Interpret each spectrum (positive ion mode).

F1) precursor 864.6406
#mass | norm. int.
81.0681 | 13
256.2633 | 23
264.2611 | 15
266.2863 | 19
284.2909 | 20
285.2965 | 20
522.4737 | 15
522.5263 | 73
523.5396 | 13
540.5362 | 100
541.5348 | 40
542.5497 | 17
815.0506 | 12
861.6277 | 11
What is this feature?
Peaks explained: 540.5362 C34H70NO3+, 522.5263 C34H68NO2+, 256.2633 C16H34NO+. Likely formula C46H89NO13 ([M+H]+, ion C46H90NO13+). Class: Sphingolipids. It comes off at 8.6 min.

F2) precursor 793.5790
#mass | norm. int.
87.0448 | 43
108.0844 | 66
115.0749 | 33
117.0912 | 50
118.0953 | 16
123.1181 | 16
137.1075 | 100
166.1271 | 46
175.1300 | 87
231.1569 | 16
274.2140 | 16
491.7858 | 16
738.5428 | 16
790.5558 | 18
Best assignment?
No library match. No confident formula. Low-mass fragments fit 137.1075 C8H13N2+, 117.0912 C6H13O2+. It comes off at 8.7 min.

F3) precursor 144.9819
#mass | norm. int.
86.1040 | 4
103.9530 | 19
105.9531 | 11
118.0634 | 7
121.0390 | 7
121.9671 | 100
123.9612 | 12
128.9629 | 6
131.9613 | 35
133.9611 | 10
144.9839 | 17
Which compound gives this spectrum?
Likely inorganic or metal-containing ion. It comes off at 8.7 min.

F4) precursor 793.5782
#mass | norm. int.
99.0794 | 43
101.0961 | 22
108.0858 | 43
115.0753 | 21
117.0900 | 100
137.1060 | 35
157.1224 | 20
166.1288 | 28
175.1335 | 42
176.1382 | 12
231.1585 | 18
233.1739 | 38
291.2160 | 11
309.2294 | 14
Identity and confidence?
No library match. No confident formula. Low-mass fragments fit 157.1224 C9H17O2+, 115.0753 C6H11O2+, 101.0961 C6H13O+. It comes off at 8.7 min.

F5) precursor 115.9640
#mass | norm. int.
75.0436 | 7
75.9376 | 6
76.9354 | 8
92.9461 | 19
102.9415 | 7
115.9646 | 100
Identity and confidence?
Likely inorganic or metal-containing ion. It comes off at 8.7 min.

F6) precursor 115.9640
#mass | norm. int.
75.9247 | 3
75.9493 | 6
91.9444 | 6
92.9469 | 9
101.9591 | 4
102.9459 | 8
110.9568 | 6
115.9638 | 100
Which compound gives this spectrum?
Likely inorganic or metal-containing ion. It comes off at 8.7 min.

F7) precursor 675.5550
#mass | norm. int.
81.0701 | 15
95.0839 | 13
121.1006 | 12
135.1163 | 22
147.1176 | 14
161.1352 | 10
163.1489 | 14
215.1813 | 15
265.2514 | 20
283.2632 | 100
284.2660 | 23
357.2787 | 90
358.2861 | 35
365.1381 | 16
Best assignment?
Tentative composition C42H75O6+. It comes off at 8.8 min.

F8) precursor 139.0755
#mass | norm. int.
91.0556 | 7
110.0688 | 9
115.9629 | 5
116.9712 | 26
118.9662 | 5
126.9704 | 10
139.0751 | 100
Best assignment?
Likely formula C8H10O2 ([M+H]+, ion C8H11O2+). It comes off at 8.8 min.

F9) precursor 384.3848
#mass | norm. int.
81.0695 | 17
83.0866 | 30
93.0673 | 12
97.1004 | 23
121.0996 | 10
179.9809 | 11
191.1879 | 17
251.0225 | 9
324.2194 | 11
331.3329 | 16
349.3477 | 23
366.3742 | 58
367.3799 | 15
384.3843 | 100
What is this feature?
Tentative composition C24H50NO2+. It comes off at 8.8 min.

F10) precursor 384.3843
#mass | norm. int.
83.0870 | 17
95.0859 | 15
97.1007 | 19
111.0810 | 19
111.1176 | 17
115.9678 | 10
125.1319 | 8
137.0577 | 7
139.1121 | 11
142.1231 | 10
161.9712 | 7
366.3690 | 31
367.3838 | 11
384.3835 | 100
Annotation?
The ion is C24H50NO2+. This scan alone may not settle the call. It comes off at 8.8 min.

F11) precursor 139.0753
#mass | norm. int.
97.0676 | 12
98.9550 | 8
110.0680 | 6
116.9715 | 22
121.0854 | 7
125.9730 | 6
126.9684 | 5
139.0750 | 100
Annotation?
Likely formula C8H10O2 ([M+H]+, ion C8H11O2+). It comes off at 8.8 min.

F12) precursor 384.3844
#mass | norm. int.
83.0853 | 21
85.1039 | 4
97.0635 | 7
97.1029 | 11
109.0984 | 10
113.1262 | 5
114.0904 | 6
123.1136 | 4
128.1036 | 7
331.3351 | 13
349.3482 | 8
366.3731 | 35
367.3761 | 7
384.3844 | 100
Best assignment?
Peaks explained: 366.3731 C24H48NO+, 83.0853 C6H11+. The ion is C24H50NO2+. It comes off at 8.8 min.

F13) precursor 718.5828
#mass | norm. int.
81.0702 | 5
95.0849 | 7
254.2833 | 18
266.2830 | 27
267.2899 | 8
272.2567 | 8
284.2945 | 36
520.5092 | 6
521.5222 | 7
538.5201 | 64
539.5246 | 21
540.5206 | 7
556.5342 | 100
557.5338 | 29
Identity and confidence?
Tentative composition C40H80NO9+. Another ion of the same compound would help confirm this. It comes off at 8.9 min.

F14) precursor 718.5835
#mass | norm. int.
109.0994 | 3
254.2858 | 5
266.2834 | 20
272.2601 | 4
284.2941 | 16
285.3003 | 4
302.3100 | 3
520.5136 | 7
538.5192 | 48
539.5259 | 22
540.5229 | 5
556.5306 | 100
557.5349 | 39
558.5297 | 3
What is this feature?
Main product ions: 556.5306 C34H70NO4+, 538.5192 C34H68NO3+. A weak lead: HexCer 34:0;O3, C40H79NO9, [M+H]+. It comes off at 8.9 min.

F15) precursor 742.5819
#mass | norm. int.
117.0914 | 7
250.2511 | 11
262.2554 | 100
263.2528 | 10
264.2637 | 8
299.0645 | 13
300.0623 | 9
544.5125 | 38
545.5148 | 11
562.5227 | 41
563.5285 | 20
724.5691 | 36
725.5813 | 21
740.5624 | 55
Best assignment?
The ion is C42H80NO9+. This scan alone may not settle the call. It comes off at 8.9 min.

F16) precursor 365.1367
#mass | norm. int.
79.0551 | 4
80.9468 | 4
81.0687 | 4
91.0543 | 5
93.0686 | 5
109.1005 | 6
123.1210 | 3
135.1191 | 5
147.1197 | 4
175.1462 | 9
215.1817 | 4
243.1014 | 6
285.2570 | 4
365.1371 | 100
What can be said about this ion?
Tentative composition C20H22NaO5+. It comes off at 8.9 min.

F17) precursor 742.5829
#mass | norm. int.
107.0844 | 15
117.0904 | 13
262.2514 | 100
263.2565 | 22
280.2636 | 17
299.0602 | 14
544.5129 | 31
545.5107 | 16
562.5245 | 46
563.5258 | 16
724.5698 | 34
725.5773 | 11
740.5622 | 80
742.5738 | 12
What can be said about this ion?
The ion is C42H80NO9+. This scan alone may not settle the call. It comes off at 8.9 min.

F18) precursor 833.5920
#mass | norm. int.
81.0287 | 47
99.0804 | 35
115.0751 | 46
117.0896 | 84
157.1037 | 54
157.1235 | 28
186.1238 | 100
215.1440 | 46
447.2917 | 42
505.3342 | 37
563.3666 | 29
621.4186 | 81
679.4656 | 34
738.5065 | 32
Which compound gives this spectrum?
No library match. No confident formula. Low-mass fragments fit 115.0751 C6H11O2+, 99.0804 C6H11O+. It comes off at 8.9 min.

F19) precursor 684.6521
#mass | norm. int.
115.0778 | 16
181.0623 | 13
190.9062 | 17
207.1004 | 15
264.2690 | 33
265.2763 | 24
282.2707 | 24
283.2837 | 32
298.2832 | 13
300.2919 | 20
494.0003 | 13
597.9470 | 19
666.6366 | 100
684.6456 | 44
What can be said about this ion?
Tentative composition C42H86NO5+. It comes off at 8.9 min.

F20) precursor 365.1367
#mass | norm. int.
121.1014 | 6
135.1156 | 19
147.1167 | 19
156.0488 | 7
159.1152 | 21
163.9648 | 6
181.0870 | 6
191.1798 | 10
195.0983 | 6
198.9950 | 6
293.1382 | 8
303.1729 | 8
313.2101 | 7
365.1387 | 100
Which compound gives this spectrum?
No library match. No confident formula. Low-mass fragments fit 147.1167 C11H15+, 121.1014 C9H13+. It comes off at 8.9 min.

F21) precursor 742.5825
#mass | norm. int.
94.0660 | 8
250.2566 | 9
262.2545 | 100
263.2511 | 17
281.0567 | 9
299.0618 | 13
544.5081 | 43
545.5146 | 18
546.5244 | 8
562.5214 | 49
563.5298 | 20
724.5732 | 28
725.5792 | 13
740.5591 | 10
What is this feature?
The ion is C42H80NO9+. Class: Sphingolipids. This scan alone may not settle the call. It comes off at 8.9 min.

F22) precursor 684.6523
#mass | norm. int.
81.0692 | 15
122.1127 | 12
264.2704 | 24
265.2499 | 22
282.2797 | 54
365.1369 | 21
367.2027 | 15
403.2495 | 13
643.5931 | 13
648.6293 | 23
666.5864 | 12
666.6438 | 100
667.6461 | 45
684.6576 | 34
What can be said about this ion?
The ion is C42H86NO5+. This scan alone may not settle the call. It comes off at 8.9 min.

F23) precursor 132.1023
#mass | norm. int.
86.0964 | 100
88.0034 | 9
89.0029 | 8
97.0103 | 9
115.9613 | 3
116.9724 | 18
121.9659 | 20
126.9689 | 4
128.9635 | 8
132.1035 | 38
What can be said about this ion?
Tentatively Leucine, CC(C)CC(N)C(=O)O or a related isomer (C6H13NO2, [M+H]+). Class: Carboxylic acids and derivatives. It comes off at 8.9 min.
Candidates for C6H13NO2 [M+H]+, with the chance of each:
- Leucine, CC(C)CC(N)C(=O)O, p=0.67
- Isoleucine, CCC(C)C(N)C(=O)O, p=0.06
- other, p=0.27

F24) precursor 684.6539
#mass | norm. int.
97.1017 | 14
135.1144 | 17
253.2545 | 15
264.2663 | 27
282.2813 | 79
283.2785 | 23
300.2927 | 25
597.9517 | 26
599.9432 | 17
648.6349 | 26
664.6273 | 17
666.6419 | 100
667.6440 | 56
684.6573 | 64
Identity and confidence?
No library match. No confident formula. Losses from the precursor: H2O to 666.6419, 2 H2O to 648.6349. Low-mass fragments fit 97.1017 C7H13+. It comes off at 8.9 min.

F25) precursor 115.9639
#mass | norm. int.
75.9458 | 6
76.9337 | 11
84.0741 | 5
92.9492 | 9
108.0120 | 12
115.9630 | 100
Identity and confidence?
Likely inorganic or metal-containing ion. It comes off at 9.0 min.

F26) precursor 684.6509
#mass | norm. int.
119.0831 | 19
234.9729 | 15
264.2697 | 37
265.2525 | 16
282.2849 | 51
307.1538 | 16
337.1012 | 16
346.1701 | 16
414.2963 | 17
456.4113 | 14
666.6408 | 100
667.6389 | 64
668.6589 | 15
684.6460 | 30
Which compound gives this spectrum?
A weak lead: Cer 42:0;O4, C42H85NO5, [M+H]+. Much of the strong signal is not assigned to this ion. It comes off at 9.0 min.

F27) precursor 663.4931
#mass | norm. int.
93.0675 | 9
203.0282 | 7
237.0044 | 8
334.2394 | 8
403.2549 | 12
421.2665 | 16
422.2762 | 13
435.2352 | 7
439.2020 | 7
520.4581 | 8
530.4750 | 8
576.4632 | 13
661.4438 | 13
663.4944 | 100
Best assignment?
The ion is C36H68N2NaO7+. Another ion of the same compound would help confirm this. It comes off at 9.0 min.

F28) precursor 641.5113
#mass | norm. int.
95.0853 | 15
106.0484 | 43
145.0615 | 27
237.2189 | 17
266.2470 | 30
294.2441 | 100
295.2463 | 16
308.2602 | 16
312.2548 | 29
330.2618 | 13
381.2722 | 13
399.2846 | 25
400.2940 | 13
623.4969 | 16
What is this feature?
Likely formula C36H68N2O7 ([M+H]+, ion C36H69N2O7+). Class: Carboxylic acids and derivatives. It comes off at 9.0 min.
Candidates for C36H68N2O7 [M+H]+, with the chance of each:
- Topostin D (D640), CCCCCCCCCCCCCC(CC(=O)NCC(=O)NC(CO)C(=O)O)OC(=O)CCCCCCCCCCCC(C)C, p=0.14
- CC(C)CCCCCCCCCCCC(=O)OC(CCCCCCCCCCC(C)C)CC(=O)NCC(=O)NC(CO)C(=O)O, p=0.14
- NAGlySer 15:0/16:0, CCCCCCCCCCCCCCC(=O)OC(CCCCCCCC)CCCCCCC(=O)NCC(=O)NC(CO)C(=O)O, p=0.04
- other, p=0.68

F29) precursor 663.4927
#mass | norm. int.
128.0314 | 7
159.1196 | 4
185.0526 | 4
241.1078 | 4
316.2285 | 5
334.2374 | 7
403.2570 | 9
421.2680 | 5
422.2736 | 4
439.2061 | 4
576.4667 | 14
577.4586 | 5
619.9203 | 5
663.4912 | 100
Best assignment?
The ion is C36H68N2NaO7+. Another ion of the same compound would help confirm this. It comes off at 9.0 min.

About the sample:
Source: Homo sapiens
Mass spectrometer: maXis
Material: stool
Treatment: antibiotic use within <6 months
Clinical group: born by C-section
Extract: 90% EtOH
Data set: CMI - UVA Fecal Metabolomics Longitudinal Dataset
